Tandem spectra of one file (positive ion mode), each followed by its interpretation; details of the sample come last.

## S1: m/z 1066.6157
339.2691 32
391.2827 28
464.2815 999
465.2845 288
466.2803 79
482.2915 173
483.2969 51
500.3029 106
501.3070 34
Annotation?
Ion formula C54H97O16S2+; adduct and structure open. The selected precursor is its M+1 isotope peak. Elutes at 4.7 min.

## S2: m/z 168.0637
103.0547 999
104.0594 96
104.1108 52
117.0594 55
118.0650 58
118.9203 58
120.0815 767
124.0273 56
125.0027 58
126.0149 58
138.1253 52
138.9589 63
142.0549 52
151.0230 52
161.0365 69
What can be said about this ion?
Formula candidates: C8H10NO3+ 0.48. Elutes at 0.6 min.

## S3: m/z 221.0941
110.0610 60 C6H8NO+
118.0831 77
120.0484 51
121.0295 50 C7H5O2+
123.0945 99
133.0804 120
134.0653 59
135.0558 52 C7H7N2O+ (C4H6O2 lost)
136.1021 53
141.0702 51
149.0222 174 C8H5O3+ (C3H8N2 lost)
151.0867 196 C8H11N2O+ (C3H2O2 lost)
152.0566 54
162.0684 77
173.1085 66
175.0731 71
177.0828 57
187.0997 50
193.0623 105 C9H9N2O3+ (C2H4 lost)
193.0970 999 C10H13N2O2+ (CO lost)
194.1060 170
202.0534 53
203.0914 122
204.9284 62
205.0909 94
206.0669 86
What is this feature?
C11H13N2O3+; most likely C11H12N2O3 as [M+H]+. No structure assigned. This scan alone may not settle the call. Elutes at 1.0 min.

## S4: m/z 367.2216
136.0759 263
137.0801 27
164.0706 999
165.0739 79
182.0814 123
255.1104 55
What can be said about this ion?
Formula candidates: C19H31N2O5+ 0.31. Elutes at 4.1 min.

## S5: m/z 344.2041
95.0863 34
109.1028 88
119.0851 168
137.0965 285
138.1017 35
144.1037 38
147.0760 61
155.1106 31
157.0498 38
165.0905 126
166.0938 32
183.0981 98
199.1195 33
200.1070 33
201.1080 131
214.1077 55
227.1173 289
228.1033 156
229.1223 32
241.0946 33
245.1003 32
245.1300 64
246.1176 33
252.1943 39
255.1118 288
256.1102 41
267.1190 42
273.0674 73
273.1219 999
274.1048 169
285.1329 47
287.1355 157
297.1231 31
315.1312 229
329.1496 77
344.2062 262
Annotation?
Formula candidates: C17H30NO6+ 0.45. Low-mass fragments fit 109.1028 C8H13+. Elutes at 3.8 min.

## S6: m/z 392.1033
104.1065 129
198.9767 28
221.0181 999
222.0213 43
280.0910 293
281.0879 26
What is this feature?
Low-mass fragments fit 104.1065 C5H14NO+. Elutes at 0.3 min.

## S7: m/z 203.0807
106.0674 144
107.0712 39
117.0293 29
117.0582 62
118.0656 120 C8H8N+ (C3H3NO2 lost)
119.0643 31
120.0161 31
126.0865 37
132.0673 92
133.0765 235 C8H9N2+ (C3H2O2 lost)
134.0617 225
135.0657 42
136.0703 36
143.0595 137 C9H7N2+ (C2H4O2 lost)
144.0639 57
148.0728 48
159.0342 36
159.0594 75
160.0513 39
160.0807 29
161.0710 999 C9H9N2O+ (C2H2O lost)
162.0706 88
168.0433 34
171.0363 72
173.0405 37
176.0663 68
181.0783 58
184.0778 30
186.0606 37
188.0762 56
192.0363 37
195.0240 29
199.0388 31
200.0475 33
201.1070 42
203.0837 686
Best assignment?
C11H11N2O2+; most likely C11H10N2O2 as [M+H]+. No structure assigned. Elutes at 3.5 min.
Structure candidates for C11H10N2O2 [M+H]+, most likely first: CC(=O)Nc1cnc2c(O)cccc2c1 (in silico): 0.06 | CC(=O)Nc1cnc2ccc(O)cc2c1 (in silico): 0.04 | not listed: 0.90

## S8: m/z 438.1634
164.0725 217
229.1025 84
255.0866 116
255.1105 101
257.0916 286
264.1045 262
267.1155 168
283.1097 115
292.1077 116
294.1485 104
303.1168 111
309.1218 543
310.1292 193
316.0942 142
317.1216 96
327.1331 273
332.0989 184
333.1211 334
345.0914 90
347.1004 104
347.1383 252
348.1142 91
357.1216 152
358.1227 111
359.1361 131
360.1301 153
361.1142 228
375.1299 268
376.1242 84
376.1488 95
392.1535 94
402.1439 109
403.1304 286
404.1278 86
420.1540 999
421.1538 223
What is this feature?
Formula candidates: C23H24N3O6+ 0.55. The first would be C23H23N3O6 as [M+H]+. If C23H24N3O6+: main product ions: 420.1540 C23H22N3O5+, 404.1278 C22H18N3O5+, 403.1304 C23H19N2O5+, 402.1439 C23H20N3O4+, 376.1242 C21H18N3O4+, 375.1299 C22H19N2O4+, 361.1142 C21H17N2O4+, 359.1361 C22H19N2O3+, 357.1216 C22H17N2O3+, 347.1383 C21H19N2O3+, 347.1004 C20H15N2O4+, 333.1211 C20H17N2O3+, 327.1331 C18H19N2O4+, 310.1292 C15H20NO6+, 309.1218 C18H17N2O3+, 294.1485 C19H20NO2+, 292.1077 C17H14N3O2+, 267.1155 C21H15+, 264.1045 C17H14NO2+, 257.0916 C14H13N2O3+, 255.1105 C15H15N2O2+, 255.0866 C12H15O6+, 229.1025 C18H13+. Mass differences fit H2O to 420.1540, 2 H2O to 402.1439, C5H7NO3 to 309.1218, C6H10O4 to 292.1077. Elutes at 3.7 min.

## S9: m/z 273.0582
117.0602 6
142.0542 7
150.0141 9
152.0236 27
154.0232 6
177.0213 245 C9H6ClN2+ (C6H5F lost)
177.0570 17
178.0241 19
179.0196 64
180.0239 7
196.0555 7
232.0307 5
257.0255 6
273.0578 999 precursor
What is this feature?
[M+H]+ of C15H10ClFN2; best candidate, uncertain: 6-chloro-4-(2-fluorophenyl)-2-methylquinazoline, Cc1nc(-c2ccccc2F)c2cc(Cl)ccc2n1. Elutes at 5.3 min.
Structure candidates for C15H10ClFN2 [M+H]+, most likely first: 6-chloro-4-(2-fluorophenyl)-2-methylquinazoline, Cc1nc(-c2ccccc2F)c2cc(Cl)ccc2n1: 0.57 | not listed: 0.43

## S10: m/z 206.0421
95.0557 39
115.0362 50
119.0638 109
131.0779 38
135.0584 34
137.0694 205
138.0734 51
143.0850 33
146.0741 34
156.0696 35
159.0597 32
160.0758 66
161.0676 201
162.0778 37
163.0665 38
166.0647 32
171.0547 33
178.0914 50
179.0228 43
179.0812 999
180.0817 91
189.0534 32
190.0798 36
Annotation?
Tentative composition C10H8NO4+. This scan alone may not settle the call. Some main peaks are unassigned, so the spectrum may be mixed. Elutes at 1.2 min.

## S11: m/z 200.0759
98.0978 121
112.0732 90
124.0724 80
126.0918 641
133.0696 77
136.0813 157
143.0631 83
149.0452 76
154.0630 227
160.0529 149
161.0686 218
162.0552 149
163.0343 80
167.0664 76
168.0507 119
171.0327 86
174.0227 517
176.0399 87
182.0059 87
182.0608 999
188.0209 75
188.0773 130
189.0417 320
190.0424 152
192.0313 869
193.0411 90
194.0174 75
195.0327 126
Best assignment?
Mass differences fit CH4O to 168.0507. Low-mass fragments fit 98.0978 C6H12N+. Elutes at 3.3 min.

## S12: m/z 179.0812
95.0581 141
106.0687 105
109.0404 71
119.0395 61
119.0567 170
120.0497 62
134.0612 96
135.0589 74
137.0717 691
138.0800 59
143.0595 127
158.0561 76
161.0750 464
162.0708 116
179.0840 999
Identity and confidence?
Mass differences fit 2 H2O to 143.0595, C2H2O to 137.0717, CH3NO to 134.0612. Elutes at 0.5 min.

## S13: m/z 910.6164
104.1081 151 C5H14NO+
184.0730 892 C5H15NO4P+
185.0766 51
337.2693 41 C21H37O3+
415.3197 68 C27H43O3+
416.3200 27
441.3394 27
457.2285 32
464.2818 32
478.2927 27
483.2479 65
484.2489 23
502.3264 54
507.2403 31
516.3104 40
520.3384 999 C26H51NO7P+
521.3414 250
522.3471 55
542.3195 94 C28H49NO7P+
543.3232 37
544.3399 21
566.3193 45 C30H49NO7P+
What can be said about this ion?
Tentative composition C50H89NO11P+. Elutes at 5.7 min.

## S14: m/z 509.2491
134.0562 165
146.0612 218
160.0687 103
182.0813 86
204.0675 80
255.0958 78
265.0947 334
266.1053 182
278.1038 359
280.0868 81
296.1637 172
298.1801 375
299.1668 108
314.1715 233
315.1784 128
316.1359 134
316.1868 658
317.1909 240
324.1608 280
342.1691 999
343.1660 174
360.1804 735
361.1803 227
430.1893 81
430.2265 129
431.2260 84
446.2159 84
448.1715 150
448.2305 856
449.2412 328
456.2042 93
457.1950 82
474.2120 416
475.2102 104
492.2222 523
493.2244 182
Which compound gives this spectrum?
Formula candidates: C25H37N2O9+ 0.26. Mass differences fit NH3 to 492.2222, H2O + NH3 to 474.2120. Elutes at 3.6 min.

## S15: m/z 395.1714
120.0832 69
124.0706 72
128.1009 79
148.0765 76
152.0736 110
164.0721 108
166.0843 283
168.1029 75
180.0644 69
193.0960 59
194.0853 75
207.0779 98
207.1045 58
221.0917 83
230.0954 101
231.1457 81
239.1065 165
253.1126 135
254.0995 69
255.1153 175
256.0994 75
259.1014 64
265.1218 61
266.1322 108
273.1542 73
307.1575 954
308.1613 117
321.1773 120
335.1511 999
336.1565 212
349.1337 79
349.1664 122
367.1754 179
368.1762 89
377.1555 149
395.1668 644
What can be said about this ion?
Mass differences fit CO to 367.1754, CH2O2 to 349.1664, C2H4O2 to 335.1511, C5H7NO3 to 266.1322. Elutes at 3.0 min.

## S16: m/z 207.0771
95.0656 59
101.0281 45
114.0668 47
116.0547 69
119.0617 140 C7H7N2+ (C3H4O3 lost)
132.0447 56 C8H6NO+ (C2H5NO2 lost)
132.0812 50 C9H10N+ (CHNO3 lost)
133.0562 50
137.0722 599 C7H9N2O+ (C3H2O2 lost)
138.0726 55
143.0600 52 C9H7N2+ (CH2O2 + H2O lost)
147.0376 43
147.0738 82
151.0479 45
153.0613 78
161.0746 276
162.0690 75
163.0256 66
163.0602 44
163.0923 64
164.0839 43
170.0693 42
173.0479 48
179.0818 999 C9H11N2O2+ (CO lost)
180.0764 91
181.1036 48
184.9729 44
207.0782 73 precursor
Best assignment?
Tentative composition C10H11N2O3+. Elutes at 1.0 min.

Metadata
Source given for the study: animalia
Instrument: maXis
Preparation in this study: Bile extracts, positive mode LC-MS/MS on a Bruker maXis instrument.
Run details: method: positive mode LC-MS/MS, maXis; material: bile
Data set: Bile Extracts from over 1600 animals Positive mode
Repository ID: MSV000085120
